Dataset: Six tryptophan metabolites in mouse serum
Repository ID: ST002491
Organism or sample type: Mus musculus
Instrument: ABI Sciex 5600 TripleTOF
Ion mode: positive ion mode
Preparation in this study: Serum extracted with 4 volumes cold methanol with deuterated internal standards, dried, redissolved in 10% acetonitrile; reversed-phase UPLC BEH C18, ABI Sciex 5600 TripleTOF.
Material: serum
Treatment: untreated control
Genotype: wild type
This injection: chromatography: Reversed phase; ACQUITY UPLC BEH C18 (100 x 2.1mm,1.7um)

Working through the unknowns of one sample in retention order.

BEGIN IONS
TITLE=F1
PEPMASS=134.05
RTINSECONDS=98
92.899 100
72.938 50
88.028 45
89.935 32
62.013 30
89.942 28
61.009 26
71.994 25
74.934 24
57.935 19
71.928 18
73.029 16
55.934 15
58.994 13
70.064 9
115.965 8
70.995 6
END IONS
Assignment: Reads as inorganic or metal-containing ion. Estimated probability 0.80.

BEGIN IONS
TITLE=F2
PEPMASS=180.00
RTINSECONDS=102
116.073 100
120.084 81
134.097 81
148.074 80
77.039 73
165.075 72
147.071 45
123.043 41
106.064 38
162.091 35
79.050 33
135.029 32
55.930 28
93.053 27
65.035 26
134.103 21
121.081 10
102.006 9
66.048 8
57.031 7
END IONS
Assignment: Reads as inorganic or metal-containing ion. A better scan would help confirm this. Estimated probability 0.78.

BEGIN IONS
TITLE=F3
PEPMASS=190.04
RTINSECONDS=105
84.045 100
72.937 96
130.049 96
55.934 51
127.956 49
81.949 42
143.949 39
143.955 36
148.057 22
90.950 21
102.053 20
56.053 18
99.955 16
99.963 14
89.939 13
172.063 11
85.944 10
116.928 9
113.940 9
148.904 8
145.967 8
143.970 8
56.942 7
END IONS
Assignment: Reads as inorganic or metal-containing ion. Estimated probability 0.80.

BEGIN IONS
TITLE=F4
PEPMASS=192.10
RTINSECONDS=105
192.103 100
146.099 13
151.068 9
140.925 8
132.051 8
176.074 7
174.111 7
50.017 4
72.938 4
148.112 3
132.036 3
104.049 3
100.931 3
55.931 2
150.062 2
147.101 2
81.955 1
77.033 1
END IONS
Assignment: Reads as inorganic or metal-containing ion. A better scan would help confirm this. Estimated probability 0.78.

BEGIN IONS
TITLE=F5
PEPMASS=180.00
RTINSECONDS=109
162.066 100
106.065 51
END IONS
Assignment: Reads as inorganic or metal-containing ion. A better scan would help confirm this. Estimated probability 0.78.

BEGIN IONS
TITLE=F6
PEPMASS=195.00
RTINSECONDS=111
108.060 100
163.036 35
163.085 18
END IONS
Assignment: Reads as inorganic or metal-containing ion. A better scan would help confirm this. Estimated probability 0.78.

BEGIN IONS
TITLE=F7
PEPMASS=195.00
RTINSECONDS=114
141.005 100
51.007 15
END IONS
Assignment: Reads as inorganic or metal-containing ion. A better scan would help confirm this. Estimated probability 0.78.

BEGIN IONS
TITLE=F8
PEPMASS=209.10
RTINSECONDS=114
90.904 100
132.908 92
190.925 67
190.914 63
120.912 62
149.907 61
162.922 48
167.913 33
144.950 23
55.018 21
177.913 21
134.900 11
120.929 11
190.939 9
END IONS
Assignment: Reads as inorganic or metal-containing ion. Estimated probability 0.80.

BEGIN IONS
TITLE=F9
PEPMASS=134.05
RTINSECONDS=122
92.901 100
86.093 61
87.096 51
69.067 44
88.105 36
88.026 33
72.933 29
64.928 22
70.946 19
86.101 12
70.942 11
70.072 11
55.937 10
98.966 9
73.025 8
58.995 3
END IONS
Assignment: Reads as inorganic or metal-containing ion. A better scan would help confirm this. Estimated probability 0.78.

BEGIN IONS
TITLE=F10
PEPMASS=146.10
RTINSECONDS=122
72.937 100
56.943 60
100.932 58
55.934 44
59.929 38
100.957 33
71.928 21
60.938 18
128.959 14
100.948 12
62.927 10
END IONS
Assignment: Reads as inorganic or metal-containing ion. Estimated probability 0.80.

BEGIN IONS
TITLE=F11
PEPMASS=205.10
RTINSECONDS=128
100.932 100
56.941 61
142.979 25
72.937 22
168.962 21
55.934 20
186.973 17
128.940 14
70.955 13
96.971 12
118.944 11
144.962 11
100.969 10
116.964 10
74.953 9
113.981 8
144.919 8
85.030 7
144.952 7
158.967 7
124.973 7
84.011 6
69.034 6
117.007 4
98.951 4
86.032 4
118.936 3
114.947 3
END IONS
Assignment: Reads as inorganic or metal-containing ion. Estimated probability 0.80.

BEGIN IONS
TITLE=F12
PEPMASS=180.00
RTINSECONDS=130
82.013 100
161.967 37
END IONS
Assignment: Reads as inorganic or metal-containing ion. A better scan would help confirm this. Estimated probability 0.78.

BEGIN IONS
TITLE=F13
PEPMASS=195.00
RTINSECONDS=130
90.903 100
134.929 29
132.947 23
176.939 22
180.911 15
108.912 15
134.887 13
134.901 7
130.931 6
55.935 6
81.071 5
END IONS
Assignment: Reads as inorganic or metal-containing ion. Estimated probability 0.80.

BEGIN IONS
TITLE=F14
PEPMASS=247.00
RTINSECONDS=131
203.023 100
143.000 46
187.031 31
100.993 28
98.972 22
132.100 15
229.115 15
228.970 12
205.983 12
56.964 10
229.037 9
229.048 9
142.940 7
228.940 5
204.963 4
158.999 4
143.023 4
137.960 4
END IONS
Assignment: Reads as inorganic or metal-containing ion. A better scan would help confirm this. Estimated probability 0.78. The spectrum may be mixed.

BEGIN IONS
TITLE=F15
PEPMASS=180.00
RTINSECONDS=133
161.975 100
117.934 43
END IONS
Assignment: Reads as inorganic or metal-containing ion. A better scan would help confirm this. Estimated probability 0.78.

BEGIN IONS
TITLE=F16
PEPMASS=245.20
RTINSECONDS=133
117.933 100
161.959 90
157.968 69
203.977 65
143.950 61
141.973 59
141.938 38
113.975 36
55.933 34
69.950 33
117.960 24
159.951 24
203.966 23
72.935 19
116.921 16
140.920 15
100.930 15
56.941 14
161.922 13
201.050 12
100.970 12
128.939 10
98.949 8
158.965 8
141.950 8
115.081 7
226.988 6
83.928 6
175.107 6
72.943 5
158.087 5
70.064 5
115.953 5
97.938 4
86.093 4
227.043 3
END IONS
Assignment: Reads as inorganic or metal-containing ion. A better scan would help confirm this. Estimated probability 0.78.
